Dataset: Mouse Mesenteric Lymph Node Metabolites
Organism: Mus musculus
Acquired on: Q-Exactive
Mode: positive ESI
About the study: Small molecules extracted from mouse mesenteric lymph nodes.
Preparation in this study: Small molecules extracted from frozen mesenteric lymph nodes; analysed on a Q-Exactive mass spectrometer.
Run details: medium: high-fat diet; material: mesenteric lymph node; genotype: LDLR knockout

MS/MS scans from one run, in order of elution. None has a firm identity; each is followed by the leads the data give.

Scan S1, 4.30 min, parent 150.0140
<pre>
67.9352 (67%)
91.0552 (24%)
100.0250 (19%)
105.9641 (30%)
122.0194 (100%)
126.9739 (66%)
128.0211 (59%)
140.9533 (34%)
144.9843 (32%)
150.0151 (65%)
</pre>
Mass differences fit CO to 122.0194. Formula: undetermined. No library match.

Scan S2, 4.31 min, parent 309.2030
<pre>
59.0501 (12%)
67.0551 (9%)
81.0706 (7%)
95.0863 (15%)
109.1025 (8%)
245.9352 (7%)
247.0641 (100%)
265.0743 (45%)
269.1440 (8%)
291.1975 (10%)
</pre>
Fragments with one fitting formula: 95.0863 C7H11+, 67.0551 C5H7+, 59.0501 C3H7O+. Formula: undetermined. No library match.

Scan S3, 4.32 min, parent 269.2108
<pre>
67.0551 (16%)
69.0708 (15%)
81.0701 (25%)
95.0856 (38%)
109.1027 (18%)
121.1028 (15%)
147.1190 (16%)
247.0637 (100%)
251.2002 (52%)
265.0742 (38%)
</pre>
Mass differences fit H2O to 251.2002. Best ion formula, uncertain: C16H29O3+. Much of the strong signal is not assigned to this ion.

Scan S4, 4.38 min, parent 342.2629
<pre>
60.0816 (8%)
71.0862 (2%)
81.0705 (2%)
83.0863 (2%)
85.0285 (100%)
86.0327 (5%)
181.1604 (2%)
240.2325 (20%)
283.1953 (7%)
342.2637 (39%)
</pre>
Peaks explained: 240.2325 C15H30NO+, 85.0285 C4H5O2+. Best ion formula, uncertain: C19H36NO4+. (p = 0.80)

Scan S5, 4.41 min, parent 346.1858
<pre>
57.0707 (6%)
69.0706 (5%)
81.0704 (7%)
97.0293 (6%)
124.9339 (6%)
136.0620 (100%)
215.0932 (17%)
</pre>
Fragments with one fitting formula: 97.0293 C5H5O2+, 81.0704 C6H9+, 57.0707 C4H9+. Formula: undetermined. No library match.

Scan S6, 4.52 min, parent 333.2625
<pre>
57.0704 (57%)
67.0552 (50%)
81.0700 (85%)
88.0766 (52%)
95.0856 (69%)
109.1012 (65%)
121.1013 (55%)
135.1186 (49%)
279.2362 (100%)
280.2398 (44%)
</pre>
Peaks explained: 109.1012 C8H13+, 95.0856 C7H11+, 81.0700 C6H9+, 57.0704 C4H9+. Ion formula C18H37O5+; adduct and structure open. Class: Fatty Acyls. (p = 1.00)

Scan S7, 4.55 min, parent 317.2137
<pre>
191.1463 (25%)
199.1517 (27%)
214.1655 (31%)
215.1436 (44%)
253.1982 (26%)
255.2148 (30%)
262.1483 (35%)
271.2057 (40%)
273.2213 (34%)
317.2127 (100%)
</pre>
Mass differences fit CH2O2 + H2O to 253.1982. Best ion formula, uncertain: C20H29O3+. A better scan would help confirm this.

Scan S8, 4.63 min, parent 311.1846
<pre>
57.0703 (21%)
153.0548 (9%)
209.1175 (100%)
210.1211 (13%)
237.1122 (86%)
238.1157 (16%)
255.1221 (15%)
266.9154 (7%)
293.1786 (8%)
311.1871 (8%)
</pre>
Mass differences fit C4H8 to 255.1221. Likely formula C17H26O5 ([M+H]+, ion C17H27O5+). (p = 0.79)

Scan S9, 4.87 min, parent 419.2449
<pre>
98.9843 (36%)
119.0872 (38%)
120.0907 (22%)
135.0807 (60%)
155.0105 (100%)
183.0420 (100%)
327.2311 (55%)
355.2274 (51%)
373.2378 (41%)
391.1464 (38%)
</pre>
Mass differences fit CH2O2 to 373.2378, CH2O2 + H2O to 355.2274. Fragment formulas: 327.2311 C22H31O2+, 135.0807 C9H11O+. Best ion formula, uncertain: C24H35O6+. Much of the strong signal is not assigned to this ion.

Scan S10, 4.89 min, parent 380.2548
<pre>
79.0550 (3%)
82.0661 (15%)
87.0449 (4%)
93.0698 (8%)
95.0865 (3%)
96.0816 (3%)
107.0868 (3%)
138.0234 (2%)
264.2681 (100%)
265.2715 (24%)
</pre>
Peaks explained: 93.0698 C7H9+, 87.0449 C4H7O2+, 82.0661 C5H8N+. Likely the lipid SPBP 18:1;O2 (C18H38NO5P, [M+H]+).

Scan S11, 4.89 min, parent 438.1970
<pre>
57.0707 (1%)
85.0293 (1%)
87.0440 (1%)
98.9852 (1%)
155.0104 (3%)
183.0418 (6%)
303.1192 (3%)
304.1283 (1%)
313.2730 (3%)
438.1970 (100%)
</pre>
Fragments with one fitting formula: 87.0440 C4H7O2+, 85.0293 C4H5O2+, 57.0707 C4H9+. Formula: undetermined. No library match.

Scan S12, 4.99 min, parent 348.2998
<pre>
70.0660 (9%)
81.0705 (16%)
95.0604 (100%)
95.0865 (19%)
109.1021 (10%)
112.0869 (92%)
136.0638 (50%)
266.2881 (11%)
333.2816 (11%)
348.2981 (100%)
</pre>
Fragments with one fitting formula: 95.0865 C7H11+, 95.0604 C5H7N2+, 81.0705 C6H9+. Candidate ion formulas, none certain: C21H38N3O+ 0.80. The first would be C21H37N3O as [M+H]+. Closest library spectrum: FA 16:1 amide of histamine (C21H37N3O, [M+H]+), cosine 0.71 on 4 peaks; too weak to name it.

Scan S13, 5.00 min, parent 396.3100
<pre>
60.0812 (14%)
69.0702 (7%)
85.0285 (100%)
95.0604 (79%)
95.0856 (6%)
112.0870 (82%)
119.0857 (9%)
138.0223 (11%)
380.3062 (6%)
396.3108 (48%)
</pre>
Ion formula C23H42NO4+; adduct and structure open. A better scan would help confirm this.

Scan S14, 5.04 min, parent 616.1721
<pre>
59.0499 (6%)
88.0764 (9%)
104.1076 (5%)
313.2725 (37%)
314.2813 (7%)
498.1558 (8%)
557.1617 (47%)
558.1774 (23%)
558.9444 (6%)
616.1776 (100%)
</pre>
Fragments with one fitting formula: 104.1076 C5H14NO+, 88.0764 C4H10NO+, 59.0499 C3H7O+. Formula: undetermined. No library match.

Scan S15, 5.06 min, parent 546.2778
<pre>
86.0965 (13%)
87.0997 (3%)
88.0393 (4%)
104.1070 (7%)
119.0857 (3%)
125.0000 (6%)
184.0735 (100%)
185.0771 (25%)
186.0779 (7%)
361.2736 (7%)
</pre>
Main product ions: 361.2736 C23H37O3+, 184.0735 C5H15NO4P+, 125.0000 C2H6O4P+, 104.1070 C5H14NO+, 88.0393 C3H6NO2+, 86.0965 C5H12N+. A weak lead: LPS 20:4, C26H44NO9P, [M+H]+. (p = 0.53)

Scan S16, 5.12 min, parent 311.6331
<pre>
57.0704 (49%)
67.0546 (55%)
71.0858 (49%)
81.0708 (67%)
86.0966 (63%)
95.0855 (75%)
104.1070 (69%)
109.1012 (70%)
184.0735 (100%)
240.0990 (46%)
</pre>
Fragments with one fitting formula: 109.1012 C8H13+, 104.1070 C5H14NO+, 95.0855 C7H11+. Formula: undetermined. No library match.

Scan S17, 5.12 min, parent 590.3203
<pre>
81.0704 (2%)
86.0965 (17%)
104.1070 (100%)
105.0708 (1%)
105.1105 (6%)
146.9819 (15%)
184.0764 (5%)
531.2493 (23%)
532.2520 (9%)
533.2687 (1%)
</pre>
Mass differences fit C3H9N to 531.2493. Peaks explained: 531.2493 C27H41NaO7P+, 146.9819 C2H5NaO4P+, 104.1070 C5H14NO+, 86.0965 C5H12N+. A weak lead: LPC 22:6, C30H50NO7P, [M+Na]+. (p = 0.69)

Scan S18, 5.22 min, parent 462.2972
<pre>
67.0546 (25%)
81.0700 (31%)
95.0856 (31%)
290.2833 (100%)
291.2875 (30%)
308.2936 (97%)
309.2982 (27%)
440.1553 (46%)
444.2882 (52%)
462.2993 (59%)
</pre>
Mass differences fit H2O to 444.2882. Fragments: 444.2882 C23H43NO5P+, 308.2936 C20H38NO+, 290.2833 C20H36N+, 95.0856 C7H11+, 81.0700 C6H9+, 67.0546 C5H7+. Likely the lipid LPE O-18:3 (C23H44NO6P, [M+H]+). (p = 0.81)

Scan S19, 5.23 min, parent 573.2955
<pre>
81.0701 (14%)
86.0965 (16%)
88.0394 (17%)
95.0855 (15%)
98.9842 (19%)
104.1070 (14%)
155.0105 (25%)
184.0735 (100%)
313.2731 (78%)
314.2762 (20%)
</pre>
Fragments with one fitting formula: 95.0855 C7H11+, 88.0394 C3H6NO2+, 86.0965 C5H12N+. Formula: undetermined. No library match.

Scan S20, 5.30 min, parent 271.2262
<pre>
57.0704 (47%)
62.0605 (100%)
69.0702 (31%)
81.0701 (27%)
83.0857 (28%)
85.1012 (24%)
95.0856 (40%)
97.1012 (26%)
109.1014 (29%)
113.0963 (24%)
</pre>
Fragment formulas: 95.0856 C7H11+, 57.0704 C4H9+. Likely formula C16H30O3 ([M+H]+, ion C16H31O3+). Class: Fatty Acyls. (p = 0.92).
Possible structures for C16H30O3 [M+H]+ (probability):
- 10-keto palmitic acid, CCCCCCC(=O)CCCCCCCCC(=O)O 0.30
- something else 0.70

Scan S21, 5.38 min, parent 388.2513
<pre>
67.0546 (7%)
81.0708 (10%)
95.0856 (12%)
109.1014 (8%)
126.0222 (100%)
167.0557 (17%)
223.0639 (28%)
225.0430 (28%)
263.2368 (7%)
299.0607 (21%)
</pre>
Assigned ions: 126.0222 C2H8NO3S+, 95.0856 C7H11+, 81.0708 C6H9+. Likely the lipid FA 18:2 amide of taurine (C20H37NO4S, [M+H]+). (p = 0.86)

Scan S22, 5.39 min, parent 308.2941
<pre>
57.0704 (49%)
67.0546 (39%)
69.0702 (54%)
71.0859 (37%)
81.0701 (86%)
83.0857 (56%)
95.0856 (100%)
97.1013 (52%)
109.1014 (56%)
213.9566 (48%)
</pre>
Main product ions: 109.1014 C8H13+, 95.0856 C7H11+, 83.0857 C6H11+, 81.0701 C6H9+. A weak lead: FA 20:2 amide, C20H37NO, [M+H]+. (p = 0.58)

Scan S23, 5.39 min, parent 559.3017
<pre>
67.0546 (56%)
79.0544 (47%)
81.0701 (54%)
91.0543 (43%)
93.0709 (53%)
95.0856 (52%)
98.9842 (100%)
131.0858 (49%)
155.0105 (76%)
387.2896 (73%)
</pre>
A weak lead: LPG 22:5, C28H47O9P, [M+H]+. (p = 0.68)

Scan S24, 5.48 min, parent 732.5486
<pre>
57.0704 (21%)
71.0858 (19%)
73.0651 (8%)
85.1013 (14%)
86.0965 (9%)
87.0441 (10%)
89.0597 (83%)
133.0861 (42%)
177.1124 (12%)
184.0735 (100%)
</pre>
Fragments with one fitting formula: 89.0597 C4H9O2+, 71.0858 C5H11+, 57.0704 C4H9+. Formula: undetermined. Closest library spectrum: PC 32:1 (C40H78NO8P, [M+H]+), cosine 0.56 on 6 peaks; too weak to name it.

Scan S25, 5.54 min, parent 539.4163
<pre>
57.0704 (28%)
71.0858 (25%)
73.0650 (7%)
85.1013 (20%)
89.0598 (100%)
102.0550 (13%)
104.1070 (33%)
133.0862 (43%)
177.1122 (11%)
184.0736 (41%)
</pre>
Fragments with one fitting formula: 104.1070 C5H14NO+, 89.0598 C4H9O2+, 57.0704 C4H9+. Formula: undetermined. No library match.

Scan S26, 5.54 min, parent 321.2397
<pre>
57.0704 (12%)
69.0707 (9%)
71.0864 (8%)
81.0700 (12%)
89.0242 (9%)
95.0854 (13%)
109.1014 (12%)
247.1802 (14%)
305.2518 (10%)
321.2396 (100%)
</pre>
Likely formula C18H34O3 ([M+Na]+, ion C18H34NaO3+). Class: Fatty Acyls. This ion alone may not settle the call. (p = 0.78)

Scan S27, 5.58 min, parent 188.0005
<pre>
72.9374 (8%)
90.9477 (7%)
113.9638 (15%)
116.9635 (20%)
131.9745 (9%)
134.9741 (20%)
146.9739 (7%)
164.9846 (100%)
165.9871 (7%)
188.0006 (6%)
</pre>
Likely inorganic or metal-containing ion. (p = 0.80)

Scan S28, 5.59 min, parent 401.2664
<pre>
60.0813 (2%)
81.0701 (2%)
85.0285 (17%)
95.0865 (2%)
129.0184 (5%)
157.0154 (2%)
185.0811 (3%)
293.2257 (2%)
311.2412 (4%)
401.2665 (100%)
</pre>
Best ion formula, uncertain: C23H38NaO4+. (p = 0.68)

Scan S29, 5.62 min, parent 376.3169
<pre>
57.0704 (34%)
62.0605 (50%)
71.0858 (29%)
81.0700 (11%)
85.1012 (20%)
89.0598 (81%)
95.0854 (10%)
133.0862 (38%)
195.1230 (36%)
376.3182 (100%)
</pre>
Fragments with one fitting formula: 89.0598 C4H9O2+, 62.0605 C2H8NO+, 57.0704 C4H9+. Candidate ion formulas, none certain: C19H42N3O4+ 0.08. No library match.

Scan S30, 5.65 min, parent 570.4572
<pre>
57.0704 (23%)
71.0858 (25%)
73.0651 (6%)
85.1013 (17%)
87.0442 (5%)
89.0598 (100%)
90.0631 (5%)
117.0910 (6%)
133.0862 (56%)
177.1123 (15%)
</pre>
Tentatively CCCCCCCCCCCCCOCCOCCOCCOCCOCCOCCOCCOCCO or a related isomer (C29H60O9, [M+NH4]+). Class: Organooxygen compounds. (p = 0.52).
Possible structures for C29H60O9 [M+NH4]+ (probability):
- CCCCCCCCCCCCCOCCOCCOCCOCCOCCOCCOCCOCCO 0.41
- CC(C)CCCCCCCCCCOCCOCCOCCOCCOCCOCCOCCOCCO 0.10
- something else 0.49

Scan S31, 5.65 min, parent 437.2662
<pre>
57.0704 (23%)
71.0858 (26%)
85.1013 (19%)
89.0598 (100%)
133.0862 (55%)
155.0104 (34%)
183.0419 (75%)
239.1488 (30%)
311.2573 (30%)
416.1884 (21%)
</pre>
Fragments with one fitting formula: 89.0598 C4H9O2+, 71.0858 C5H11+, 57.0704 C4H9+. Candidate ion formulas, none certain: C21H42O7P+ 0.35. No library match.

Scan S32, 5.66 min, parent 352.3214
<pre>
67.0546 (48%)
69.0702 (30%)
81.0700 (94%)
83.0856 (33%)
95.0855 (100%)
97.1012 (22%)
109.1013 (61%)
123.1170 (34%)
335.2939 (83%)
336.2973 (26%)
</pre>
Mass differences fit NH3 to 335.2939. A weak lead: FA 22:3, C22H38O2, [M+NH4]+. (p = 0.53)

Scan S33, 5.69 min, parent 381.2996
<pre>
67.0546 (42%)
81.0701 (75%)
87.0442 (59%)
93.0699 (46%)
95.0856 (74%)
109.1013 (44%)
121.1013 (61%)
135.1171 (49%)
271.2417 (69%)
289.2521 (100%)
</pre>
Likely formula C23H40O4 ([M+H]+, ion C23H41O4+). Class: Glycerolipids. (p = 0.95)

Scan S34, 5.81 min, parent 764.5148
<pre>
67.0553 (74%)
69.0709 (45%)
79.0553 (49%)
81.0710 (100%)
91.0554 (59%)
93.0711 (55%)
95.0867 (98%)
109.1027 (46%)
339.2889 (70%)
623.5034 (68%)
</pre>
Best ion formula, uncertain: C41H76NNaO8P+. Class: Glycerophospholipids. This ion alone may not settle the call. (p = 0.89)
